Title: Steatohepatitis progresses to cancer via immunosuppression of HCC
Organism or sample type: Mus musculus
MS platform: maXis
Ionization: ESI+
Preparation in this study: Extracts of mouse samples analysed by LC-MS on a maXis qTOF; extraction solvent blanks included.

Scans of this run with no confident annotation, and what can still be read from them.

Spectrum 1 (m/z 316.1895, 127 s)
abundant (>30%): 116.0702 [C5H10NO2+] / 86.0949 / 173.1285 [C8H17N2O2+] / 314.2086
less abundant (10-30%): 201.1265 [C12H15N3+•] / 199.1449 / 227.1779 / 215.1391 [C10H19N2O3+] / 176.0923 [C7H14NO4+] / 297.6846 / 216.1250 [C13H16N2O+•]
low abundance (<10%): 199.1767 / 200.1457 / 147.1139 / 174.1328 / 173.0908 [C7H13N2O3+] / 118.0871 / 157.0963 [C7H13N2O2+] / 229.1517 / 84.0786 / 272.1747 / 308.6890 / 185.0833 / 175.1183 / 120.0815 [C8H10N+] / 203.1403 / 310.1754 / 143.1185 [C7H15N2O+]
Call: C14H26N3O5+; most likely C14H25N3O5 as [M+H]+. No structure assigned. (p = 0.82)

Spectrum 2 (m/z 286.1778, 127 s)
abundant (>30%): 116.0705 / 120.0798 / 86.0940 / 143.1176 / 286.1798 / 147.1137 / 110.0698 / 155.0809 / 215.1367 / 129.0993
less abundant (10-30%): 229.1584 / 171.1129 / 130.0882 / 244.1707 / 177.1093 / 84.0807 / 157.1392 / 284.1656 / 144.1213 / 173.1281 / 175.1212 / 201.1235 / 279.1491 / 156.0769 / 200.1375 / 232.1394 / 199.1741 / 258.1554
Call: Fragments with one fitting formula: 120.0798 C8H10N+, 116.0705 C5H10NO2+, 84.0807 C5H10N+. No formula scored well. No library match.

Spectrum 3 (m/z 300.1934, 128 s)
abundant (>30%): 116.0697 [C5H10NO2+] / 86.0950 / 157.1331 [C8H17N2O+] / 300.1932 [C14H26N3O4+ (precursor)]
less abundant (10-30%): 185.1284 [C9H17N2O2+] / 227.1784 / 199.1814 / 169.0969 [C8H13N2O2+]
low abundance (<10%): 189.1229 [C8H17N2O3+] / 129.1022 [C6H13N2O+] / 200.1379 [C9H18N3O2+] / 284.1609 [C13H22N3O4+] / 117.0723 / 203.1404 / 156.0783 / 143.1154 / 249.1633 / 141.0990 / 229.1564 / 147.1098 / 101.1077 / 186.1342 / 201.1252 / 282.1579 / 292.6789 / 187.1164 / 228.1376 / 283.1472
Call: C14H26N3O4+; most likely C14H25N3O4 as [M+H]+. No structure assigned. A better scan would help confirm this. (p = 0.91).
Ranked candidates for C14H25N3O4 [M+H]+: Ala-Ile-Pro, CCC(C)C(NC(=O)C(C)N)C(=O)N1CCCC1C(=O)O: 0.07; Ala-Leu-Pro, CC(C)CC(NC(=O)C(C)N)C(=O)N1CCCC1C(=O)O: 0.05; Leu-Ala-Pro, CC(C)CC(N)C(=O)NC(C)C(=O)N1CCCC1C(=O)O: 0.04; none of these: 0.84

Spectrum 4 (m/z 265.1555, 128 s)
abundant (>30%): 120.0804 [C8H10N+] / 265.1557 [C14H21N2O3+ (precursor)]
low abundance (<10%): 86.0952 / 129.1016 [C6H13N2O+] / 121.0817 / 219.1521 / 156.0767 / 166.0502 [C8H8NO3+] / 118.0862 [C5H12NO2+] / 175.1216 / 147.1104 / 104.0495 / 263.1382 / 234.1211 / 229.1580 / 116.0674 / 185.1280 / 260.1980 / 117.0780 / 132.1075 / 84.0798 / 199.1789 / 226.1730
Call: Likely Phenylalanylvaline, CC(C)C(NC(=O)C(N)Cc1ccccc1)C(=O)O or a close isomer (C14H20N2O3, [M+H]+). Likely class: Carboxylic acids and derivatives. (p = 0.87).
Ranked candidates for C14H20N2O3 [M+H]+: Phenylalanylvaline, CC(C)C(NC(=O)C(N)Cc1ccccc1)C(=O)O: 0.87; none of these: 0.13

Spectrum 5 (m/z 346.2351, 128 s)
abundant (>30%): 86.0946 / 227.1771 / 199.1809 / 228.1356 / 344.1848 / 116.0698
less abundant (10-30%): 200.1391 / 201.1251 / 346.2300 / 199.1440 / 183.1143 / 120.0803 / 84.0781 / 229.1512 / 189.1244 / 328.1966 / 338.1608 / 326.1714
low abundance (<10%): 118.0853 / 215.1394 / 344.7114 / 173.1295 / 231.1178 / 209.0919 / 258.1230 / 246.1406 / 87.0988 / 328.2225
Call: The ion is C16H32N3O5+. A better scan would help confirm this.

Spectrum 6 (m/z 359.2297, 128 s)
abundant (>30%): 357.2169 / 86.0947 / 116.0696 [C5H10NO2+] / 197.1293 / 359.2297 [C16H31N4O5+ (precursor)] / 196.1459 / 214.1558 / 242.1512 / 227.1768 / 341.2183 [C16H29N4O4+] / 229.1551 [C11H21N2O3+] / 183.1135 / 199.1810 [C11H23N2O+]
less abundant (10-30%): 118.0865 [C5H12NO2+] / 129.1013 [C6H13N2O+] / 129.0652 [C5H9N2O2+] / 132.1006 / 340.1891 / 227.1028 [C10H15N2O4+] / 228.1294 / 169.1346 / 243.1380 / 198.1290 / 143.1178 [C7H15N2O+] / 182.1274 [C9H16N3O+] / 215.1380 [C10H19N2O3+] / 342.2042 / 120.0826
Call: The ion is C16H31N4O5+. (p = 0.91)

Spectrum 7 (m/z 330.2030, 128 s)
abundant (>30%): 187.1446 [C9H19N2O2+] / 116.0698 [C5H10NO2+] / 215.1406 [C13H17N3+•] / 86.0947 / 330.2012 [C15H28N3O5+ (precursor)]
less abundant (10-30%): 213.1606 / 185.1658 / 328.2177 / 199.1079 [C9H15N2O3+] / 159.0929 / 129.1024 [C6H13N2O+] / 143.1194 / 233.1489 [C10H21N2O4+]
low abundance (<10%): 147.1127 [C6H15N2O2+] / 216.1412 / 175.1189 / 316.1311 / 132.0801 [C9H10N+] / 216.1148 / 117.0717 / 229.1580 / 142.1224 [C8H16NO+] / 120.0819 / 104.0539 / 214.1649 / 110.0698 / 84.0433 [C4H6NO+] / 150.0597
Call: C15H28N3O5+; most likely C15H27N3O5 as [M+H]+. No structure assigned. A better scan would help confirm this. (p = 0.93).
Ranked candidates for C15H27N3O5 [M+H]+: Thr-Leu-Pro, CC(C)CC(NC(=O)C(N)C(C)O)C(=O)N1CCCC1C(=O)O: 0.07; Thr-Ile-Pro, CCC(C)C(NC(=O)C(N)C(C)O)C(=O)N1CCCC1C(=O)O: 0.05; none of these: 0.88

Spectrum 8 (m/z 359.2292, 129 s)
abundant (>30%): 86.0950 / 359.2299 [C16H31N4O5+ (precursor)] / 132.1013 [C6H14NO2+] / 341.2177 [C16H29N4O4+] / 116.0704 [C5H10NO2+] / 183.1138 / 357.2210 / 182.1289 [C9H16N3O+] / 200.1395 [C9H18N3O2+] / 243.1373 [C14H17N3O+•] / 215.1363 / 242.1537 / 118.0864 [C5H12NO2+] / 228.1349 / 342.2033 [C16H28N3O5+]
less abundant (10-30%): 214.1575 [C15H20N+] / 197.1294 / 129.1022 [C6H13N2O+] / 227.1022 [C10H15N2O4+] / 227.1784 / 229.1570 [C14H19N3+•] / 199.1800 [C11H23N2O+] / 138.0917 [C8H12NO+] / 199.1085 / 129.0683 / 143.1189 / 340.1865 / 196.1466
Call: C16H31N4O5+; most likely C16H30N4O5 as [M+H]+. No structure assigned. (p = 0.96)

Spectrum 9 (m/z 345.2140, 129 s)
abundant (>30%): 200.1415 / 228.1357 / 86.0954 [C5H12N+] / 345.2135 [C15H29N4O5+ (precursor)]
less abundant (10-30%): 215.1407 [C13H17N3+•] / 116.0710 [C5H10NO2+] / 155.1178 [C8H15N2O+] / 141.1009 [C7H13N2O+] / 227.1750 [C12H23N2O2+] / 326.1715 / 199.1817 / 229.1231 / 201.1243 / 209.0902 / 343.1976 / 129.1023 [C6H13N2O+] / 183.1135 / 201.1417
low abundance (<10%): 343.7127 / 214.1144 / 229.1534 [C11H21N2O3+] / 186.1230 [C8H16N3O2+] / 118.0851 [C5H12NO2+] / 120.0831 / 328.1792 / 244.1685 / 127.0858 [C6H11N2O+] / 143.1178 [C7H15N2O+]
Call: C15H29N4O5+; most likely C15H28N4O5 as [M+H]+. No structure assigned. (p = 0.75)

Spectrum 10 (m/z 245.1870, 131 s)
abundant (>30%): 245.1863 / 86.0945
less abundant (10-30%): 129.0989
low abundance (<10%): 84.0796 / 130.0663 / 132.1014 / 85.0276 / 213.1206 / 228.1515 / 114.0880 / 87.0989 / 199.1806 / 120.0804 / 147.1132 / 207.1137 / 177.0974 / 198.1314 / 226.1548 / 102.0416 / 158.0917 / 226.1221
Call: The ion is C12H25N2O3+. A better scan would help confirm this.

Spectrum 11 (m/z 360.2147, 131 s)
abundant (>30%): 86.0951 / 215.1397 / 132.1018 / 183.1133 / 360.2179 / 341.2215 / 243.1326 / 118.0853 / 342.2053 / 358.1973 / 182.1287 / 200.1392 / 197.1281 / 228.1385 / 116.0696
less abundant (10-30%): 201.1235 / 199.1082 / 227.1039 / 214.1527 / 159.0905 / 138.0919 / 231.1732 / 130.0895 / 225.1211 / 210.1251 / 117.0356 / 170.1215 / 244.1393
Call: Fragments with one fitting formula: 159.0905 C10H11N2+, 138.0919 C8H12NO+, 132.1018 C6H14NO2+, 118.0853 C5H12NO2+, 116.0696 C5H10NO2+. No formula scored well. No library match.

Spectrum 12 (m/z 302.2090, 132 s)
abundant (>30%): 185.1288 [C9H17N2O2+] / 86.0952 / 157.1335 [C8H17N2O+]
less abundant (10-30%): 116.0701 [C5H10NO2+] / 302.2083 [C14H28N3O4+ (precursor)] / 158.1361
low abundance (<10%): 120.0800 [C8H10N+] / 186.1351 / 187.1098 / 147.1108 / 129.1009 / 84.0793 / 201.1225 [C9H17N2O3+] / 300.1874 / 87.0990 / 231.1730 / 110.0690 / 185.1673 / 284.1913 / 118.0855 / 120.0646 / 187.1438 / 251.1494 / 255.1397 / 183.1474 / 201.1013 / 136.0707 / 117.0752
Call: Tentatively Ala-Ile-Val, CCC(C)C(NC(=O)C(C)N)C(=O)NC(C(=O)O)C(C)C or a related isomer (C14H27N3O4, [M+H]+). (p = 0.53).
Ranked candidates for C14H27N3O4 [M+H]+: Ala-Ile-Val, CCC(C)C(NC(=O)C(C)N)C(=O)NC(C(=O)O)C(C)C: 0.53; Ala-Leu-Val, CC(C)CC(NC(=O)C(C)N)C(=O)NC(C(=O)O)C(C)C: 0.06; none of these: 0.41

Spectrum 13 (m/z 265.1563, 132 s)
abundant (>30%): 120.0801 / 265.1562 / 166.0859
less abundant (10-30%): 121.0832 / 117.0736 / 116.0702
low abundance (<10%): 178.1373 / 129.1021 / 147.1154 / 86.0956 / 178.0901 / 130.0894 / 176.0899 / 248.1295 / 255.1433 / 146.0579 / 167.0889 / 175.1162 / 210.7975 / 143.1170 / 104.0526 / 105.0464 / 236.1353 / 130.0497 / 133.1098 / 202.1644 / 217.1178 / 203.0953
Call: Fragments with one fitting formula: 129.1021 C6H13N2O+, 116.0702 C5H10NO2+, 86.0956 C5H12N+. Tentative formulas, best first: C14H21N2O3+, score 0.41. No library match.

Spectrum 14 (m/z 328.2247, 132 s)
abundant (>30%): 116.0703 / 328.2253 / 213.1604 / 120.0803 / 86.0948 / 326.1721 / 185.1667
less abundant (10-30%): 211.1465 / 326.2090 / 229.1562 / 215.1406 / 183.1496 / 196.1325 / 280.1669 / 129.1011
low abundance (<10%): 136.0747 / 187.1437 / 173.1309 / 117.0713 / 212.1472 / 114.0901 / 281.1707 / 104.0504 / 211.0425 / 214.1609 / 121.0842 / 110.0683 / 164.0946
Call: Fragments with one fitting formula: 120.0803 C8H10N+, 116.0703 C5H10NO2+. No formula scored well. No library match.

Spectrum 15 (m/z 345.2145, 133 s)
abundant (>30%): 86.0953 [C5H12N+] / 186.1234 [C8H16N3O2+] / 227.1783 / 200.1399 / 214.1187 [C9H16N3O3+] / 228.1350 / 199.1797 [C11H23N2O+] / 116.0715 / 215.1389 [C10H19N2O3+] / 345.2121 [C15H29N4O5+ (precursor)]
less abundant (10-30%): 201.1243 / 328.2260 / 129.1024 [C6H13N2O+] / 183.1147 / 169.0981 / 328.1871 [C15H26N3O5+] / 141.1013 [C7H13N2O+] / 127.0875 / 132.0992 / 120.0839 / 147.1114 / 155.1190 / 228.1749 / 203.0810 / 136.0766 / 258.1508 / 229.1094 [C14H15NO2+•]
low abundance (<10%): 330.1752
Call: C15H29N4O5+; most likely C15H28N4O5 as [M+H]+. No structure assigned. A better scan would help confirm this. (p = 0.71)

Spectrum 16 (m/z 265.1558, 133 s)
abundant (>30%): 265.1558 [C14H21N2O3+ (precursor)] / 120.0803 [C8H10N+] / 166.0860 [C9H12NO2+]
less abundant (10-30%): 121.0842 / 143.1151
low abundance (<10%): 86.0969 [C5H12N+] / 116.0726 / 229.1503 / 147.1147 / 117.0752 / 130.0566 / 175.1217 [C11H15N2+] / 219.1499 [C13H19N2O+] / 261.8828 / 204.0894 / 183.1546 / 236.1248 / 200.1208 / 152.0726 / 248.1390 / 258.1575 / 130.0907 / 225.0472 / 237.0989 / 217.0955 [C12H13N2O2+] / 248.8121 / 166.1140 / 167.1511
Call: C14H21N2O3+; most likely C14H20N2O3 as [M+H]+. No structure assigned. Likely class: Carboxylic acids and derivatives. (p = 0.79)

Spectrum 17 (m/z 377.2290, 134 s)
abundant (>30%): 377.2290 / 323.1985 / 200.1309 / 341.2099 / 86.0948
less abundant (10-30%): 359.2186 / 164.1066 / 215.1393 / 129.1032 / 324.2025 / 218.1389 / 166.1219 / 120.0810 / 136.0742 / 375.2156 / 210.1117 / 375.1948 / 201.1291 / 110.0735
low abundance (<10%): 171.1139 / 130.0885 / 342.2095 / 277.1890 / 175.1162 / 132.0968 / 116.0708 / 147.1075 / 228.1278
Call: Best ion formula, uncertain: C17H33N2O7+. A better scan would help confirm this.

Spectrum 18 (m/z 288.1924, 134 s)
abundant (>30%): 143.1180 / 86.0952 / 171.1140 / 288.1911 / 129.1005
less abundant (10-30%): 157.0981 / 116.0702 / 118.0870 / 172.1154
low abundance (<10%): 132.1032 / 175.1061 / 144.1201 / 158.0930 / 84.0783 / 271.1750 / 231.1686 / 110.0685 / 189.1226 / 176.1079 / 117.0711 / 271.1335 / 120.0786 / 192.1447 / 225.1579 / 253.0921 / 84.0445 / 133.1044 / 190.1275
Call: Best ion formula, uncertain: C13H26N3O4+. A better scan would help confirm this.

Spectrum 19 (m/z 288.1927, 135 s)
abundant (>30%): 171.1137 / 143.1176 [C7H15N2O+] / 288.1919 [C13H26N3O4+ (precursor)] / 157.0974 [C7H13N2O2+] / 129.1019 [C6H13N2O+] / 86.0950 / 118.0856 [C5H12NO2+]
less abundant (10-30%): 132.1005 / 189.1245 [C11H15N3+•] / 172.1157 / 175.1074 [C7H15N2O3+] / 116.0692
low abundance (<10%): 270.1785 / 231.1698 [C11H23N2O3+] / 120.0774 / 144.1181 / 225.1628 / 158.0970 / 130.0986 / 87.0979 / 270.1499 / 242.1783 / 133.1021
Call: C13H26N3O4+; most likely C13H25N3O4 as [M+H]+. No structure assigned. (p = 0.98).
Ranked candidates for C13H25N3O4 [M+H]+: Gly-Val-Leu, CC(C)CC(NC(=O)C(NC(=O)CN)C(C)C)C(=O)O: 0.16; Gly-Leu-Val, CC(C)CC(NC(=O)CN)C(=O)NC(C(=O)O)C(C)C: 0.11; Gly-Val-Ile, CCC(C)C(NC(=O)C(NC(=O)CN)C(C)C)C(=O)O: 0.09; Gly-Ile-Val, CCC(C)C(NC(=O)CN)C(=O)NC(C(=O)O)C(C)C: 0.07; none of these: 0.57
